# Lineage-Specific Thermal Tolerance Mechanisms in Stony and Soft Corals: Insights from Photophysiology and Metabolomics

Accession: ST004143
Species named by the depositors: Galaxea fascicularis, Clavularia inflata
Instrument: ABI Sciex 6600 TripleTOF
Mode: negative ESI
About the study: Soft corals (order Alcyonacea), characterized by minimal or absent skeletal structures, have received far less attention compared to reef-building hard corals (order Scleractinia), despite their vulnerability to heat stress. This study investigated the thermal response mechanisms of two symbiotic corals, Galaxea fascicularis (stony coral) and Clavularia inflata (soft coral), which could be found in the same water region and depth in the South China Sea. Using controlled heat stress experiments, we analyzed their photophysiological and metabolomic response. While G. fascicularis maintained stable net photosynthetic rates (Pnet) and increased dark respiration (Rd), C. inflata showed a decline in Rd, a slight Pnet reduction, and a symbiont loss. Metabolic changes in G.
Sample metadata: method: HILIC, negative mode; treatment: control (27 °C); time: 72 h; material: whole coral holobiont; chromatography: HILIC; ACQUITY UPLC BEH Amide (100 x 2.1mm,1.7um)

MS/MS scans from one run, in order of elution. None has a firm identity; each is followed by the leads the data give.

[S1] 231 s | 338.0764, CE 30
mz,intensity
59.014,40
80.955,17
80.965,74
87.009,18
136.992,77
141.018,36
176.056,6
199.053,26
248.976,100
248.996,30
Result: Low-mass fragments fit 87.009 C3H3O3-, 59.014 C2H3O2-. Ranked ion formulas (unconfirmed): C14H16N3O5S-, score 0.08.

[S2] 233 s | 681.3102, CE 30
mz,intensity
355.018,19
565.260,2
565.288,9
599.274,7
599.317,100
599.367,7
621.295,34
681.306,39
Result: Mass differences fit C2H4O2 to 621.295. Ranked ion formulas (unconfirmed): C34H49O14-, score 0.28.

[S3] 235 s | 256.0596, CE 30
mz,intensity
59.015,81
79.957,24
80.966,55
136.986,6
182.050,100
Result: Ion formula C8H15ClNO6-; adduct and structure open. A better scan would help confirm this. Some main peaks are unassigned, so the spectrum may be mixed. The spectrum may be mixed.

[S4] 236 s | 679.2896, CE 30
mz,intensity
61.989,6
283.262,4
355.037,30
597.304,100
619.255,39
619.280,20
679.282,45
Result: Ranked ion formulas (unconfirmed): C29H47N2O16-, score 0.29.

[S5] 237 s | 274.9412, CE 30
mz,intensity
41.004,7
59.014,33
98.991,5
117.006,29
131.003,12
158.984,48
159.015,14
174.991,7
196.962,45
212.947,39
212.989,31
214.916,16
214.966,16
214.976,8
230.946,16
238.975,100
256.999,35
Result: Low-mass fragments fit 59.014 C2H3O2-, 41.004 C2HO-. The spectrum may be mixed.

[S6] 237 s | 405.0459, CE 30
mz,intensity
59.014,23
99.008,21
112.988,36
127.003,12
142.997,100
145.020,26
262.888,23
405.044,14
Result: Low-mass fragments fit 142.997 C5H3O5-, 59.014 C2H3O2-.

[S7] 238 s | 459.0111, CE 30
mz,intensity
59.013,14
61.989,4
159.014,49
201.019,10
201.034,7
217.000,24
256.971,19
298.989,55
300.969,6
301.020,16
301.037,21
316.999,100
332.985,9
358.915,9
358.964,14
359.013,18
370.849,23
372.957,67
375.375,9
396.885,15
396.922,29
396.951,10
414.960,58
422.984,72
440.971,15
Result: Likely inorganic or metal-containing ion. A better scan would help confirm this.

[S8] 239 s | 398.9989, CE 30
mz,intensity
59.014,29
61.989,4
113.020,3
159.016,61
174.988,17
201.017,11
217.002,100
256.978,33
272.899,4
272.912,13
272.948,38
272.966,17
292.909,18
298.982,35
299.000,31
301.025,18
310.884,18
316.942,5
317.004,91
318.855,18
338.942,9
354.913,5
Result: Low-mass fragments fit 59.014 C2H3O2-. The spectrum may be mixed.

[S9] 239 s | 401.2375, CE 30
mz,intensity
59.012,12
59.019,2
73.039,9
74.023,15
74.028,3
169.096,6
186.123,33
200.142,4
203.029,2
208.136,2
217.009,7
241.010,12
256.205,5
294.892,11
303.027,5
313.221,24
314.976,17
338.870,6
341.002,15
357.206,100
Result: Likely formula C18H34N4O6 ([M-H]-, ion C18H33N4O6-). A better scan would help confirm this.
Fragment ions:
- 73.039 = C2H5N2O-
- 169.096 = C8H13N2O2-
- 186.123 = C8H16N3O2-
- 256.205 = C13H26N3O2-
- 313.221 = C15H29N4O3-
- 357.206 = C17H29N2O6-

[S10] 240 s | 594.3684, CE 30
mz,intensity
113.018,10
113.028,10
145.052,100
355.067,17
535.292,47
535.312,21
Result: Tentative composition C29H57NO9P-. A better scan would help confirm this.
Fragment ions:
- 145.052 = C6H9O4-

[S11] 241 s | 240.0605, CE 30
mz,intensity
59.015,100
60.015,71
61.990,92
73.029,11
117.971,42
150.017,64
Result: Low-mass fragments fit 73.029 C3H5O2-, 59.015 C2H3O2-.

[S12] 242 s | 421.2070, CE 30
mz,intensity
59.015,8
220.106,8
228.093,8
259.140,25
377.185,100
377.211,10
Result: Low-mass fragments fit 59.015 C2H3O2-. Ranked ion formulas (unconfirmed): C20H29N4O6-, score 0.25.

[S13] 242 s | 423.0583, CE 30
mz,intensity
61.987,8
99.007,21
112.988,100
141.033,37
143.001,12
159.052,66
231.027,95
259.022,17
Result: Ranked ion formulas (unconfirmed): C16H15N4O8S-, score 0.12.

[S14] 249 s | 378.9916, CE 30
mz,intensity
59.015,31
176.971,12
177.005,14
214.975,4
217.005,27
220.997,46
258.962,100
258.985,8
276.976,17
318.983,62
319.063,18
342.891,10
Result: Likely inorganic or metal-containing ion. A better scan would help confirm this.

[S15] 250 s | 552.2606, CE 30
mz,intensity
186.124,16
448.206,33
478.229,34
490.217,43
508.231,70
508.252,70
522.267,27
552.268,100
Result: Likely formula C25H39N5O9 ([M-H]-, ion C25H38N5O9-). A better scan would help confirm this.
Fragment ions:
- 186.124 = C8H16N3O2-
- 478.229 = C22H32N5O7-
- 490.217 = C24H32N3O8-
- 508.231 = C24H34N3O9-
- 552.268 = precursor
